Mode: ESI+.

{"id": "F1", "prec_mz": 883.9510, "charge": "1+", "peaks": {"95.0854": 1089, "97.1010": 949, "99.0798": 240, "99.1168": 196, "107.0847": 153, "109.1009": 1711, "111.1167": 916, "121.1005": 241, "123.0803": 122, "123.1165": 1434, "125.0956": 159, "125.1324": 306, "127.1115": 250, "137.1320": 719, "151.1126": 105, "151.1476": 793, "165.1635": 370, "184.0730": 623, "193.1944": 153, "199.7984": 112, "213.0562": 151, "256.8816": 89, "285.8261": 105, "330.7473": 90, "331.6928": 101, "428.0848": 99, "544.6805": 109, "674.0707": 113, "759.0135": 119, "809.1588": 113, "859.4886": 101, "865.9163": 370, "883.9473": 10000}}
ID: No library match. No formula scored well. Fragments with one fitting formula: 165.1635 C12H21+, 151.1476 C11H19+, 137.1320 C10H17+, 125.1324 C9H17+, 123.1165 C9H15+, 121.1005 C9H13+, 111.1167 C8H15+, 109.1009 C8H13+, 107.0847 C8H11+, 99.1168 C7H15+, 97.1010 C7H13+, 95.0854 C7H11+. Observed at 4411 s.

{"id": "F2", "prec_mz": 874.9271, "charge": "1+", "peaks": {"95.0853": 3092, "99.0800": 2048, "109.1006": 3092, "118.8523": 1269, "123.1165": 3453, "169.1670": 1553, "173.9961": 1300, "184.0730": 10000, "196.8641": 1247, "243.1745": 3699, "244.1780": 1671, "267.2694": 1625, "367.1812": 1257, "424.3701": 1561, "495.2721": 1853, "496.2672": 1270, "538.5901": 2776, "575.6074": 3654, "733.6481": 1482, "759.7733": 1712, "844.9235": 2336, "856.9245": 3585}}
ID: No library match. No formula scored well. Fragments with one fitting formula: 123.1165 C9H15+, 109.1006 C8H13+, 95.0853 C7H11+. Observed at 4413 s.

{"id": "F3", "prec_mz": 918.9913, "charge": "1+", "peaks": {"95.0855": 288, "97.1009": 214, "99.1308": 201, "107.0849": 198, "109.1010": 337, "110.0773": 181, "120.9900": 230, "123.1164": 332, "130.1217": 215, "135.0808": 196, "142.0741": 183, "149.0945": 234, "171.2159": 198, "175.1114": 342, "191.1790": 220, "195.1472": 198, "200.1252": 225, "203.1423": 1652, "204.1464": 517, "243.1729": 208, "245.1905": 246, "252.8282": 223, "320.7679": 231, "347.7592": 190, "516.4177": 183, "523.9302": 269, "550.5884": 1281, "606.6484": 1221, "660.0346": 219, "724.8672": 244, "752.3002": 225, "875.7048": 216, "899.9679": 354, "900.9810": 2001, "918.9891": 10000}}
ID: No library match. No formula scored well. Losses from the precursor: H2O to 900.9810. Fragments with one fitting formula: 135.0808 C9H11O+, 123.1164 C9H15+, 109.1010 C8H13+, 107.0849 C8H11+, 97.1009 C7H13+, 95.0855 C7H11+. Observed at 4416 s.

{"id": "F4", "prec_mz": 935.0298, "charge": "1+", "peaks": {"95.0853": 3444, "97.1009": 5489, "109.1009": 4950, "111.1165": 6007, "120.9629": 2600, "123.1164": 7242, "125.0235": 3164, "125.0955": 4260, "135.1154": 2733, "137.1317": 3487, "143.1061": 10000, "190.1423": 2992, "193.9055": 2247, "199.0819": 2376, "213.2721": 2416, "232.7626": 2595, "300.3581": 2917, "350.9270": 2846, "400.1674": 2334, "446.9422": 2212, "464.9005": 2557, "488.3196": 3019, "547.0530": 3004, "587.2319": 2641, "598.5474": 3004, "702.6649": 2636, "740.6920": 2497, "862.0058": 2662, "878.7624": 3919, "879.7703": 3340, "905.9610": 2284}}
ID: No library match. No formula scored well. Fragments with one fitting formula: 137.1317 C10H17+, 123.1164 C9H15+, 111.1165 C8H15+, 109.1009 C8H13+, 97.1009 C7H13+, 95.0853 C7H11+. Observed at 4418 s.

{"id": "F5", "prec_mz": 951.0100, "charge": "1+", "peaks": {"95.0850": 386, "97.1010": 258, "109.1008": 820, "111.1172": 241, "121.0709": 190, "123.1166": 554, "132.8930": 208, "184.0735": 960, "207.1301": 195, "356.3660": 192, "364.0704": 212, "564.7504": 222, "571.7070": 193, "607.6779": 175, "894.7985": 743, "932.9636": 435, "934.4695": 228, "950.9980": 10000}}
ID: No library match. No formula scored well. Fragments with one fitting formula: 123.1166 C9H15+, 111.1172 C8H15+, 109.1008 C8H13+, 97.1010 C7H13+, 95.0850 C7H11+. Observed at 4419 s.

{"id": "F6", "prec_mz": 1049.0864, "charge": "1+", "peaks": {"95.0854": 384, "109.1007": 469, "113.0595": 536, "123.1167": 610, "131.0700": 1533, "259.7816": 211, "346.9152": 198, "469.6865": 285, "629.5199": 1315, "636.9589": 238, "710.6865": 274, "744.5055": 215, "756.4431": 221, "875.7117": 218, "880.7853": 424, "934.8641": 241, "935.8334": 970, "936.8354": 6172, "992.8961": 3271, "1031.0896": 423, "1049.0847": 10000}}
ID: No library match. No formula scored well. Fragments with one fitting formula: 123.1167 C9H15+, 109.1007 C8H13+, 95.0854 C7H11+. Observed at 4420 s.

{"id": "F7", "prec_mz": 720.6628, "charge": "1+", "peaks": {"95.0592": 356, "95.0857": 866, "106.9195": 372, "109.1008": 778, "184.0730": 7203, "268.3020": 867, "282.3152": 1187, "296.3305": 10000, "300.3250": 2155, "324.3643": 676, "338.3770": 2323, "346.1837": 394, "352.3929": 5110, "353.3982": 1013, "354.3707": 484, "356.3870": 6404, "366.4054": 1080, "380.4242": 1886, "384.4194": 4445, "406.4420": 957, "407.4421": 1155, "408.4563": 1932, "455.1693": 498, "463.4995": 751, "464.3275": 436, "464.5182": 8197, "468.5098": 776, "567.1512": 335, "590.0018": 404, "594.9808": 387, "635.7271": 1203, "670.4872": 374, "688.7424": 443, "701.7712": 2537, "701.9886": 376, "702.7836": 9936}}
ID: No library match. No formula scored well. Fragments with one fitting formula: 109.1008 C8H13+, 95.0857 C7H11+. Observed at 4420 s.

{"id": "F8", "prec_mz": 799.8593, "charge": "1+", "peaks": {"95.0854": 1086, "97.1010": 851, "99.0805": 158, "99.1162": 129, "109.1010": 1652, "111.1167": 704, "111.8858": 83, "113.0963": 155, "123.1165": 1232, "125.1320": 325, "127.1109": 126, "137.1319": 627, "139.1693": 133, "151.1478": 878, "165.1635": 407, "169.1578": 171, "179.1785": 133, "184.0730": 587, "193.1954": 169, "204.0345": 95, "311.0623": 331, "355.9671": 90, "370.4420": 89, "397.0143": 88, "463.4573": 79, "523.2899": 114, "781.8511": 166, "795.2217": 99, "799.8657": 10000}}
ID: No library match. No formula scored well. Losses from the precursor: H2O to 781.8511. Fragments with one fitting formula: 165.1635 C12H21+, 151.1478 C11H19+, 137.1319 C10H17+, 125.1320 C9H17+, 123.1165 C9H15+, 113.0963 C7H13O+, 111.1167 C8H15+, 109.1010 C8H13+, 99.1162 C7H15+, 97.1010 C7H13+, 95.0854 C7H11+. Observed at 4421 s.

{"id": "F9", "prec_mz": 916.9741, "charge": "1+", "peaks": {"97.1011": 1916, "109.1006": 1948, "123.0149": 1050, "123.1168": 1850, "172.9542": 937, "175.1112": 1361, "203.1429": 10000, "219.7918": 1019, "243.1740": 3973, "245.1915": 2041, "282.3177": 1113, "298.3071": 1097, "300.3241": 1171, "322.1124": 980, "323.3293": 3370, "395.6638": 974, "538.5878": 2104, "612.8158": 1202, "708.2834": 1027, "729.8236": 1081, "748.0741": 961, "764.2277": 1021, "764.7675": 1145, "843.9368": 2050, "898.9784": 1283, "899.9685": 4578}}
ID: Best ion formula, uncertain: C62H126NO2+. Observed at 4428 s.

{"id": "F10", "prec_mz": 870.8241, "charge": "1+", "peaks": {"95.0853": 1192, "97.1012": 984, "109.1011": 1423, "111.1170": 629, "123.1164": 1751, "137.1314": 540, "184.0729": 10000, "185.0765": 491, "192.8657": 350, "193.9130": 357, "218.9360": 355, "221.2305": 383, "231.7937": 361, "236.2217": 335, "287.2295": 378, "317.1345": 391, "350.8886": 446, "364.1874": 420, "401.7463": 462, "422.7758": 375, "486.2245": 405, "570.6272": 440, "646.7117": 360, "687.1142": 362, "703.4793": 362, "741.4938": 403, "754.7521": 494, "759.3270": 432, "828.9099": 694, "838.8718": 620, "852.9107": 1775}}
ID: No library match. No formula scored well. Fragments with one fitting formula: 123.1164 C9H15+, 111.1170 C8H15+, 109.1011 C8H13+, 97.1012 C7H13+, 95.0853 C7H11+. Observed at 4430 s.

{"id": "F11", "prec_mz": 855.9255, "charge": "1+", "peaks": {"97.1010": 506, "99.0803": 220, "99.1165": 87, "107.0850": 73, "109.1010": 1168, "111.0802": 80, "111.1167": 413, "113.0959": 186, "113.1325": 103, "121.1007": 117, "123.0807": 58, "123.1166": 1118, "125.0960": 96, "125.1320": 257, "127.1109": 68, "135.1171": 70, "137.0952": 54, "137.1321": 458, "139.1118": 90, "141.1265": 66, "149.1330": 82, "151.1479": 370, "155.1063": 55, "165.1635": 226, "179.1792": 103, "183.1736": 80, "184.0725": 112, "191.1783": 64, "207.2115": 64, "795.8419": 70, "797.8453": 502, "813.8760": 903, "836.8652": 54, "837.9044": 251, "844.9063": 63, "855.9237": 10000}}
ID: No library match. No formula scored well. Losses from the precursor: C3H6 to 813.8760. Fragments with one fitting formula: 165.1635 C12H21+, 151.1479 C11H19+, 149.1330 C11H17+, 137.1321 C10H17+, 135.1171 C10H15+, 125.1320 C9H17+, 123.1166 C9H15+, 121.1007 C9H13+, 113.1325 C8H17+, 111.1167 C8H15+, 109.1010 C8H13+, 107.0850 C8H11+, 99.1165 C7H15+, 97.1010 C7H13+. Observed at 4433 s.

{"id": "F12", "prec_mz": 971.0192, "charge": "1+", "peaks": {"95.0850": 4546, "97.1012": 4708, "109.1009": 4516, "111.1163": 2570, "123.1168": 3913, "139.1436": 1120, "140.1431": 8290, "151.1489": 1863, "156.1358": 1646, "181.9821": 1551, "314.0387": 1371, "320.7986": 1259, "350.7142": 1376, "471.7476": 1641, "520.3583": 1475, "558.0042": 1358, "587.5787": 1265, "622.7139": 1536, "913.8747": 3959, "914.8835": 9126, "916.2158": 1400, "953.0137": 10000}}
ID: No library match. No formula scored well. Losses from the precursor: H2O to 953.0137. Fragments with one fitting formula: 151.1489 C11H19+, 140.1431 C9H18N+, 123.1168 C9H15+, 111.1163 C8H15+, 109.1009 C8H13+, 97.1012 C7H13+, 95.0850 C7H11+. Observed at 4438 s.

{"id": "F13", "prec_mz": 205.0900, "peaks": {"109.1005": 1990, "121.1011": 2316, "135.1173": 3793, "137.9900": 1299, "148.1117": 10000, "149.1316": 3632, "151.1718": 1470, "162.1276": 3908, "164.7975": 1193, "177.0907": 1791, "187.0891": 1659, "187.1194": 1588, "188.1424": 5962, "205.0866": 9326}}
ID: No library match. No formula scored well. Fragments with one fitting formula: 109.1005 C8H13+. Observed at 4446 s.

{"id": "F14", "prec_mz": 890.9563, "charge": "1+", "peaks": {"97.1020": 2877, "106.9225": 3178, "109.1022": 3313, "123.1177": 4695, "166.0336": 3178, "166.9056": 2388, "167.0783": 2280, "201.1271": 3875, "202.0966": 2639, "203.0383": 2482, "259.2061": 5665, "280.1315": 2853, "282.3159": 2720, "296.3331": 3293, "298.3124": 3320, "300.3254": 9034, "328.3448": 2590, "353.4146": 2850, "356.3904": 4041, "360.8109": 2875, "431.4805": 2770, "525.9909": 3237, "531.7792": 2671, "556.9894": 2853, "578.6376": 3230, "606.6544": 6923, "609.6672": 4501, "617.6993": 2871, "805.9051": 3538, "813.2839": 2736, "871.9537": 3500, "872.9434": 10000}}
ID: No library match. No formula scored well. Losses from the precursor: H2O to 872.9434. Fragments with one fitting formula: 123.1177 C9H15+, 97.1020 C7H13+. Observed at 4447 s.

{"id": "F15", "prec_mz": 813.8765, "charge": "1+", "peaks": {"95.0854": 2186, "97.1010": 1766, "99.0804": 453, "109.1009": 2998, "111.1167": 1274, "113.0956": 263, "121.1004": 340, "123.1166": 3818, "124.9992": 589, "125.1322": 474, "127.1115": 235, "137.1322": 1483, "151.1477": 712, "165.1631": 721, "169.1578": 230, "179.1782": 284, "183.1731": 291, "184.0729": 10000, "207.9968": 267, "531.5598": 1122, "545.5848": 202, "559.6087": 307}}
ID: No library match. No formula scored well. Fragments with one fitting formula: 165.1631 C12H21+, 151.1477 C11H19+, 137.1322 C10H17+, 123.1166 C9H15+, 111.1167 C8H15+, 109.1009 C8H13+, 97.1010 C7H13+, 95.0854 C7H11+. Observed at 4448 s.

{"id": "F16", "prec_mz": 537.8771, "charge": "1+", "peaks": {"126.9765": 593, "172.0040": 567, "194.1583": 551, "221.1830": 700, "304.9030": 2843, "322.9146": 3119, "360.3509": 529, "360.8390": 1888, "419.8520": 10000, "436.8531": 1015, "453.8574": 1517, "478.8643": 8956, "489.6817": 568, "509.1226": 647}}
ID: Reads as inorganic or metal-containing ion. Observed at 4450 s.

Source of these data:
Sample origin: Homo sapiens
Instrument: LTQ Orbitrap Velos
Study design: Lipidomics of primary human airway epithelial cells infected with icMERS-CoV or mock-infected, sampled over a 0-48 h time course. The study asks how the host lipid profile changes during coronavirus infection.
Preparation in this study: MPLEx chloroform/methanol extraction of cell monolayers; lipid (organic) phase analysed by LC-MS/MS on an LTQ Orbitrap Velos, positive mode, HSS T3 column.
Sample metadata: treatment: mock infection; time: 0 h; material: primary human airway epithelial cells; method: lipidomics LC-MS/MS positive mode, HSS T3 column, LTQ Orbitrap Velos
Title: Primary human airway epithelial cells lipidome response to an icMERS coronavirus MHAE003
